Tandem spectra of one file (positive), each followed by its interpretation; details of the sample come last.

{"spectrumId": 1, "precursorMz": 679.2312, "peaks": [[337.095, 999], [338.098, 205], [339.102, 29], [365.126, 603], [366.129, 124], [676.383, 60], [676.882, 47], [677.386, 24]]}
Candidate ion formulas, none certain: C43H35O8+ (score 0.14, explains 82%). RT 6.6 min.

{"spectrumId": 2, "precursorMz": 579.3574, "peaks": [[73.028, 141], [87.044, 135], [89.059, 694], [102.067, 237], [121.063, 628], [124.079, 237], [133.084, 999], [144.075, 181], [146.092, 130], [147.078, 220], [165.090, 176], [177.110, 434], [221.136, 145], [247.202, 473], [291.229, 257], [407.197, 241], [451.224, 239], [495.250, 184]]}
Fragments with one fitting formula: 89.059 C4H9O2+, 87.044 C4H7O2+, 73.028 C3H5O2+. RT 6.9 min.

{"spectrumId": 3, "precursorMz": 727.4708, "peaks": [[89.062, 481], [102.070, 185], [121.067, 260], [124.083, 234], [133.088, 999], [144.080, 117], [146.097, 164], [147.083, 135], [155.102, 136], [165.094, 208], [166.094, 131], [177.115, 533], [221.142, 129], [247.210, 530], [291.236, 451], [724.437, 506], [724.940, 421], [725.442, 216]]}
Fragments with one fitting formula: 89.062 C4H9O2+. RT 6.9 min.

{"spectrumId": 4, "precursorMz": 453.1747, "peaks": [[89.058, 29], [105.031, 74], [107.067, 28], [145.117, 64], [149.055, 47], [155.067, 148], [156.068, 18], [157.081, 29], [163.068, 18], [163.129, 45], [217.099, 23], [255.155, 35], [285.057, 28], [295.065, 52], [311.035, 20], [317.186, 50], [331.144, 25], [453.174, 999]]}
Fragments with one fitting formula: 89.058 C4H9O2+. RT 6.7 min.

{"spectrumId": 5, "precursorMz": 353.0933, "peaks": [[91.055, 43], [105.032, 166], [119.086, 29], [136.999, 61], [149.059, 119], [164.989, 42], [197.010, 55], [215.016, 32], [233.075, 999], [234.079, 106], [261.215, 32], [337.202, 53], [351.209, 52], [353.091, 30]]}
Candidate ion formulas, none certain: C14H17N4O5S+ (score 0.13, explains 84%). RT 6.2 min.

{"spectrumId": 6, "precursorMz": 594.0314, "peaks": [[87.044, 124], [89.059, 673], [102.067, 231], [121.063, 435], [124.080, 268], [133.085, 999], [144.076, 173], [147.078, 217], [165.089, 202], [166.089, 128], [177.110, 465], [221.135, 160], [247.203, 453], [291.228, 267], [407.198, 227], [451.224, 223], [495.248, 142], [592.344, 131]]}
Fragments with one fitting formula: 89.059 C4H9O2+, 87.044 C4H7O2+. RT 6.9 min.

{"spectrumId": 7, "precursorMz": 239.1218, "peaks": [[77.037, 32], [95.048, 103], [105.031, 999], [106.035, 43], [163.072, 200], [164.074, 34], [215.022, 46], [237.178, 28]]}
Candidate ion formulas, none certain: C8H19N2O6+ (score 0.09, explains 72%). RT 6.5 min.

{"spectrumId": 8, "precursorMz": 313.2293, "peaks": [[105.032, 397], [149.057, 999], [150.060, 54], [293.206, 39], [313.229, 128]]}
Ion formula probably C18H31O4+. What was isolated is the M+2 isotope of that ion. RT 6.3 min.

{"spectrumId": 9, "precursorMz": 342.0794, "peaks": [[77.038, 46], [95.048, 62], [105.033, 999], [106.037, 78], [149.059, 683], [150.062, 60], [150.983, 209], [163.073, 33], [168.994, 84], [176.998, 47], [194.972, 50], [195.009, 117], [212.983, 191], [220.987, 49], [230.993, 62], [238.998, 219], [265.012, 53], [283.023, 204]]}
No confident match or formula. RT 6.0 min.

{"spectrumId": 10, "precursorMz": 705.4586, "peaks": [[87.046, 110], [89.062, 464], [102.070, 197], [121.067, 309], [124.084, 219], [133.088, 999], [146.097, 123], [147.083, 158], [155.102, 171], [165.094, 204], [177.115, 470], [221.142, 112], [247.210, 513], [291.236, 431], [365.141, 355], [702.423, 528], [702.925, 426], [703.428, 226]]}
Fragments with one fitting formula: 89.062 C4H9O2+, 87.046 C4H7O2+. RT 6.9 min.

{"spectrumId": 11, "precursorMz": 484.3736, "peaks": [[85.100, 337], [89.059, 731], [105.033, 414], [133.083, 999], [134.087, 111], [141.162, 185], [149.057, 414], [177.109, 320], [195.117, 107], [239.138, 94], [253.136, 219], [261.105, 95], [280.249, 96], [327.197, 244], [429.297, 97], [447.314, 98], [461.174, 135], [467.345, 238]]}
Losses from the precursor: NH3 to 467.345. Fragments with one fitting formula: 89.059 C4H9O2+, 85.100 C6H13+. RT 6.4 min.

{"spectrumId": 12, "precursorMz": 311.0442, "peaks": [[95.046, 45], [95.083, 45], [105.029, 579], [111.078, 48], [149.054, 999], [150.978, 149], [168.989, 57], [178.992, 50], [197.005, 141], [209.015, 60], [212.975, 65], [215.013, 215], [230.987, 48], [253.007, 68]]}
Unknown. RT 6.9 min.

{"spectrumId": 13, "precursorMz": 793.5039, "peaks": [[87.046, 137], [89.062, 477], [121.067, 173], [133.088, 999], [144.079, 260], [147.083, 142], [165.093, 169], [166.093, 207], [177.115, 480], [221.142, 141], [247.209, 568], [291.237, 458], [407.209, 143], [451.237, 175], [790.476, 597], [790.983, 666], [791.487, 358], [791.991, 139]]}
Fragments with one fitting formula: 89.062 C4H9O2+, 87.046 C4H7O2+. RT 6.9 min.

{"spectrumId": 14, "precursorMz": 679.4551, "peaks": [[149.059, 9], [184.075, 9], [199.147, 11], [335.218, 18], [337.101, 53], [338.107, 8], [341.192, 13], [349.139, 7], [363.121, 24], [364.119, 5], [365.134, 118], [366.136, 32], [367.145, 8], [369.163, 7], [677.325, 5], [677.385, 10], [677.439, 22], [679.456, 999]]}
Candidate ion formulas, none certain: C35H68O10P+ (score 0.14, explains 92%). RT 5.9 min.

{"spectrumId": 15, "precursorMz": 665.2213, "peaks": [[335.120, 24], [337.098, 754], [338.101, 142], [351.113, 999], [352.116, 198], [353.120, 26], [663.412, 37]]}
Candidate ion formulas, none certain: C35H37O13+ (score 0.17, explains 92%). RT 6.4 min.

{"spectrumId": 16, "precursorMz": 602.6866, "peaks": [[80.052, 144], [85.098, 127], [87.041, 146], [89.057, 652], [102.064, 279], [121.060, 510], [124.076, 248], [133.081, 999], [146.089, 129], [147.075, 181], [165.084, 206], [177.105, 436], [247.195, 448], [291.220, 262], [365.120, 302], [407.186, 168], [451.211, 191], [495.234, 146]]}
Unassigned. RT 6.9 min.

{"spectrumId": 17, "precursorMz": 657.4734, "peaks": [[115.074, 93, "C6H11O2+"], [117.091, 999, "C6H13O2+"], [118.085, 82], [133.085, 153, "C6H13O3+"], [175.132, 566, "C9H19O3+"], [213.968, 150], [227.127, 152, "C12H19O4+"], [229.072, 109, "C10H13O6+"], [233.172, 187], [247.082, 125, "C10H15O7+"], [341.129, 195], [341.192, 256], [351.176, 149], [359.139, 133], [369.192, 512], [370.199, 111], [387.196, 86], [617.330, 93]]}
Ion formula probably C33H69O12+. This spectrum alone may not be enough to confirm it. RT 5.9 min.
Possible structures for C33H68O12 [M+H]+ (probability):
PPG (11), CC(O)COC(C)COC(C)COC(C)COC(C)COC(C)COC(C)COC(C)COC(C)COC(C)COC(C)CO, p=45%
other, p=55%

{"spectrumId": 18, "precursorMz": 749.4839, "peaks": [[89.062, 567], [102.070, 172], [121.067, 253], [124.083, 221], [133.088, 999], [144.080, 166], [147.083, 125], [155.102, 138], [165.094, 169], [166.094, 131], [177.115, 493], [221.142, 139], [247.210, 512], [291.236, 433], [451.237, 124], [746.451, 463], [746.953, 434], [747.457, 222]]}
Fragments with one fitting formula: 89.062 C4H9O2+. RT 6.9 min.

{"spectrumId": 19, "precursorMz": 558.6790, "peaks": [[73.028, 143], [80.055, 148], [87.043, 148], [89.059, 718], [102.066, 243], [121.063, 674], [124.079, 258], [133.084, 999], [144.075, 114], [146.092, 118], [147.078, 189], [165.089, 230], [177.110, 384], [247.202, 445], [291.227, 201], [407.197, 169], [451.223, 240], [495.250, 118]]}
Fragments with one fitting formula: 144.075 C5H10N3O2+, 89.059 C4H9O2+, 87.043 C4H7O2+, 73.028 C3H5O2+. RT 6.9 min.

{"spectrumId": 20, "precursorMz": 360.1772, "peaks": [[105.033, 272, "C7H5O+"], [149.059, 999, "C9H9O2+"], [150.063, 117]]}
Ion formula probably C20H26NO5+. A better scan would help confirm this. RT 6.0 min.

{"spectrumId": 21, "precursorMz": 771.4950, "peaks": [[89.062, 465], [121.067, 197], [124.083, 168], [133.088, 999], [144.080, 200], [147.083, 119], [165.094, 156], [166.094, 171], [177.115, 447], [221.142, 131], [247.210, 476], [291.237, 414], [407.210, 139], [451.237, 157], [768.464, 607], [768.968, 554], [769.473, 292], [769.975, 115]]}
Fragments with one fitting formula: 89.062 C4H9O2+. RT 6.9 min.

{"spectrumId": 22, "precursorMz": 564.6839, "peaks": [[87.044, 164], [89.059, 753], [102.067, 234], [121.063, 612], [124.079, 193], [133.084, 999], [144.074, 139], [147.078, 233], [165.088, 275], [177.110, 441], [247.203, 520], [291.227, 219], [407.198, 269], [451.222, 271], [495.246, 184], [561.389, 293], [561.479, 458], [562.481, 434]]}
Fragments with one fitting formula: 89.059 C4H9O2+, 87.044 C4H7O2+. RT 6.9 min.

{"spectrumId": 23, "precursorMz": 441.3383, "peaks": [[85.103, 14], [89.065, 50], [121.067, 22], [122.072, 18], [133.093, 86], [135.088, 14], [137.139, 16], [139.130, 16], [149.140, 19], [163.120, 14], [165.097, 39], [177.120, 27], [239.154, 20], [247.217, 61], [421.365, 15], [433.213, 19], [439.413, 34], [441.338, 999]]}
Ion formula probably C24H45N2O5+. A better scan would help confirm this. RT 7.2 min.

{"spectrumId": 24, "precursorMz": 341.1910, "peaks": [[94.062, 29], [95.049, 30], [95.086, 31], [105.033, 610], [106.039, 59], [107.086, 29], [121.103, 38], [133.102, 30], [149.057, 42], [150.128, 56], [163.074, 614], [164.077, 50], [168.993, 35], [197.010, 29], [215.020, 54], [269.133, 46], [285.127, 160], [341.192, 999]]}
Losses from the precursor: C4H8 to 285.127. Fragments with one fitting formula: 121.103 C9H13+. RT 5.9 min.

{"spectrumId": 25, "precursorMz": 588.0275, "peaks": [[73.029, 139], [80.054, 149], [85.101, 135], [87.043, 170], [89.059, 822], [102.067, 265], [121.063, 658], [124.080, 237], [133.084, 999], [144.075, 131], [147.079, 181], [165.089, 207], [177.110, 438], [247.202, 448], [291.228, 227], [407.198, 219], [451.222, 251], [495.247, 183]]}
Fragments with one fitting formula: 144.075 C5H10N3O2+, 89.059 C4H9O2+, 87.043 C4H7O2+, 85.101 C6H13+, 73.029 C3H5O2+. RT 6.9 min.

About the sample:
Species: Homo sapiens
Acquired on: maXis
Preparation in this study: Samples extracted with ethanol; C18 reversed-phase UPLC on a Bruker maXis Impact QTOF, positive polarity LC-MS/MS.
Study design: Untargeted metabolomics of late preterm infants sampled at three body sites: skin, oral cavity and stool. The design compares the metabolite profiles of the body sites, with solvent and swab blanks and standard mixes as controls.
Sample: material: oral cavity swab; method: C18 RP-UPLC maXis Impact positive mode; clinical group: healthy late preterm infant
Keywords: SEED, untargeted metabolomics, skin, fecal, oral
